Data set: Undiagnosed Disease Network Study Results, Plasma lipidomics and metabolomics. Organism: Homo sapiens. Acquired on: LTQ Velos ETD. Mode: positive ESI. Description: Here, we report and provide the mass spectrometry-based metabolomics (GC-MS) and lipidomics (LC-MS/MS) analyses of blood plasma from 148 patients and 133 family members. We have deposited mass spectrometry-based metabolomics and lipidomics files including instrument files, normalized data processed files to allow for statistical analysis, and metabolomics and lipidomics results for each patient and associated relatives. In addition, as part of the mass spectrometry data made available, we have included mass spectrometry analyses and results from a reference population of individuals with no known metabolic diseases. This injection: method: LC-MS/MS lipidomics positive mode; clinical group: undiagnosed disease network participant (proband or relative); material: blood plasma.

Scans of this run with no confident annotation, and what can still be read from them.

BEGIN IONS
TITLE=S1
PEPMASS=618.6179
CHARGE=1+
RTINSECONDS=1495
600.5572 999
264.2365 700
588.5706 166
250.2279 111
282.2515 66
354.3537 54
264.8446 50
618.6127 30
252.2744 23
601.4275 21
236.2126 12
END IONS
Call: Ion formula C41H80NO2+; adduct and structure open. This scan alone may not settle the call. Much of the strong signal is not assigned to this ion.

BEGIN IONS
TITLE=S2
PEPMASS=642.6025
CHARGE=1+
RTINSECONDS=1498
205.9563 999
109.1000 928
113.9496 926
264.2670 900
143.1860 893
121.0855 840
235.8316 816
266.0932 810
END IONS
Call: Tentative composition C39H80NO5+.

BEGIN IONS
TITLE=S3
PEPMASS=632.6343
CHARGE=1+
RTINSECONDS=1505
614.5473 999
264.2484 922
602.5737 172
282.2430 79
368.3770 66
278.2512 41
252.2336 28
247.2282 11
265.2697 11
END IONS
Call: Ion formula C42H82NO2+; adduct and structure open. This scan alone may not settle the call. Much of the strong signal is not assigned to this ion.

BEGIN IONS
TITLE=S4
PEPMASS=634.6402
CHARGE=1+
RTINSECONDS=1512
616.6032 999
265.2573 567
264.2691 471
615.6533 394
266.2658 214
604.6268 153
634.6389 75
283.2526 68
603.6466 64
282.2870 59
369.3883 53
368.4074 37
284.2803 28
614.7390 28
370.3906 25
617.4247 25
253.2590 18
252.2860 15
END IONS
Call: A weak lead: Cer 42:1;O2, C42H83NO3, [M+H-H2O]+. What was isolated is the M+2 isotope of that ion. (p = 0.58)

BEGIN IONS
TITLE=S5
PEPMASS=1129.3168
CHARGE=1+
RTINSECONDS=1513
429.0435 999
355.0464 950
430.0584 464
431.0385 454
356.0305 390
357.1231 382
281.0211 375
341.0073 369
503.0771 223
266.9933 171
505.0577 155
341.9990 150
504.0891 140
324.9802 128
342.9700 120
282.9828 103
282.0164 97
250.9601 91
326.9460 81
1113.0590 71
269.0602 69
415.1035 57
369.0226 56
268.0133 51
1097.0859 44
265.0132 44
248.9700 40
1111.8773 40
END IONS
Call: Likely siloxane background ion. This scan alone may not settle the call. (p = 0.93)

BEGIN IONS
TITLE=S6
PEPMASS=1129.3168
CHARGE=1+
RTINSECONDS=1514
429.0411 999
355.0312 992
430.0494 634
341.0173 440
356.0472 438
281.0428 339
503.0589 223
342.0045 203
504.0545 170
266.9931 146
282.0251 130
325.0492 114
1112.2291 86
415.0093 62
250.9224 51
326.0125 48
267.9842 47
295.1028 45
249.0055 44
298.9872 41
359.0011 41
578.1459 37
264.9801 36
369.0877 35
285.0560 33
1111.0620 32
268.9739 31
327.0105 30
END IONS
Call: Likely siloxane background ion. This scan alone may not settle the call. (p = 0.93)

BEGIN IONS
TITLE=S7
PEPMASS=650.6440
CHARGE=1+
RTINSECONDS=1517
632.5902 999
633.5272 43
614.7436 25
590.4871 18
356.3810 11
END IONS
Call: Tentative composition C42H84NO3+. Much of the strong signal is not assigned to this ion.

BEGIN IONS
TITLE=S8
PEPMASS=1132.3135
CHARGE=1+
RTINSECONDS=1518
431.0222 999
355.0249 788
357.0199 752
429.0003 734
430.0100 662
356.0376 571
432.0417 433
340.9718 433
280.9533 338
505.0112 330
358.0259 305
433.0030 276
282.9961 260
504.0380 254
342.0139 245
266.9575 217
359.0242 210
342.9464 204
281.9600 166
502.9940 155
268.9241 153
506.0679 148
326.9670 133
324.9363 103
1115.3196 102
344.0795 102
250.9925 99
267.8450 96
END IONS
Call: Likely siloxane background ion. This scan alone may not settle the call. (p = 0.93)

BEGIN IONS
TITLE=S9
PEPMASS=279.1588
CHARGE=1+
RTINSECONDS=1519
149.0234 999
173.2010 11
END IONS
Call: Likely formula C16H22O4 ([M+H]+, ion C16H23O4+). Likely class: Benzene and substituted derivatives. (p = 0.83).
Chance of each structure for C16H22O4 [M+H]+: Dibutyl phthalate, CCCCOC(=O)c1ccccc1C(=O)OCCCC: 0.27; Diisobutyl phthalate, CC(C)COC(=O)c1ccccc1C(=O)OCC(C)C: 0.07; Octyl hydrogen phthalate, CCCCCCCCOC(=O)c1ccccc1C(=O)O: 0.06; MEHP, CCCCC(CC)COC(=O)c1ccccc1C(=O)O: 0.05; something else: 0.55
Peak formulas, by exact mass: 149.0234 C8H5O3+

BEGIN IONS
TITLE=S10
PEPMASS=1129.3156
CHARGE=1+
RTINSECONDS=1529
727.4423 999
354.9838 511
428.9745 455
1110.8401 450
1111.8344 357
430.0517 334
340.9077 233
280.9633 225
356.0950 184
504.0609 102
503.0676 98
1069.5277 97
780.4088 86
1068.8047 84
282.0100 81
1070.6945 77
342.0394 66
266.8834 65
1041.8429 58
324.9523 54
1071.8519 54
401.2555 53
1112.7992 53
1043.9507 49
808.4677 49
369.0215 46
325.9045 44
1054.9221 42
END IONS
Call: Likely siloxane background ion. This scan alone may not settle the call. (p = 0.93)

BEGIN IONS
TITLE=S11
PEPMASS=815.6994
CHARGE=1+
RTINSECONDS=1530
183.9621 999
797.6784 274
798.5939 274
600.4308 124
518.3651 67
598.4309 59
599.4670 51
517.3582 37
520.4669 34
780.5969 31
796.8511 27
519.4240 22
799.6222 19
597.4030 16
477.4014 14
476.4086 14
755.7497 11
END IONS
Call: Tentative composition C47H96N2O6P+. Much of the strong signal is not assigned to this ion.

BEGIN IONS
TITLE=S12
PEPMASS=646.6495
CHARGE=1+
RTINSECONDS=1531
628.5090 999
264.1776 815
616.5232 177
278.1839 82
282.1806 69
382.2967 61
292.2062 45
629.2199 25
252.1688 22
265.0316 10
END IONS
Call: Ion formula C43H84NO2+; adduct and structure open. This scan alone may not settle the call. Much of the strong signal is not assigned to this ion.

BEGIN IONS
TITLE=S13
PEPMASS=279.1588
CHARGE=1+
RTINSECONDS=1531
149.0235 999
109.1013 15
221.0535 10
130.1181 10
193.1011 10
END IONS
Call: Likely formula C16H22O4 ([M+H]+, ion C16H23O4+). Likely class: Benzene and substituted derivatives. (p = 0.90).
Chance of each structure for C16H22O4 [M+H]+: Dibutyl phthalate, CCCCOC(=O)c1ccccc1C(=O)OCCCC: 0.30; Octyl hydrogen phthalate, CCCCCCCCOC(=O)c1ccccc1C(=O)O: 0.06; Diisobutyl phthalate, CC(C)COC(=O)c1ccccc1C(=O)OCC(C)C: 0.05; something else: 0.59
Peak formulas, by exact mass: 149.0235 C8H5O3+

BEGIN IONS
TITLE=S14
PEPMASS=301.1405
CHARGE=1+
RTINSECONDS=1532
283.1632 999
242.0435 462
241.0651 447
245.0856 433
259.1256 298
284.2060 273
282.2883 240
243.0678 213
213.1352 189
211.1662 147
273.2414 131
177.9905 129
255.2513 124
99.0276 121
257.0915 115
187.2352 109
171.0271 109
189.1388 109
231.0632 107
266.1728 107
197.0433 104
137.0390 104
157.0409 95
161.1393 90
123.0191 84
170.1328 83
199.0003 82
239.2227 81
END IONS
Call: Tentative composition C16H22NaO4+. This scan alone may not settle the call. Much of the strong signal is not assigned to this ion.

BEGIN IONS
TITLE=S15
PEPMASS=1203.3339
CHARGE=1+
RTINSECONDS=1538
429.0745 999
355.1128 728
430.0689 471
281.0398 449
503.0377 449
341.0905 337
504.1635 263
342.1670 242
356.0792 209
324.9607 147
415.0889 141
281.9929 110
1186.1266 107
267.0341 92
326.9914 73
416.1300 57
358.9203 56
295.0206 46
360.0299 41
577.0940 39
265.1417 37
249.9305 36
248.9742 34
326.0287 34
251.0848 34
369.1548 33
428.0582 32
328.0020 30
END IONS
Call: Likely siloxane background ion. This scan alone may not settle the call. (p = 0.93)
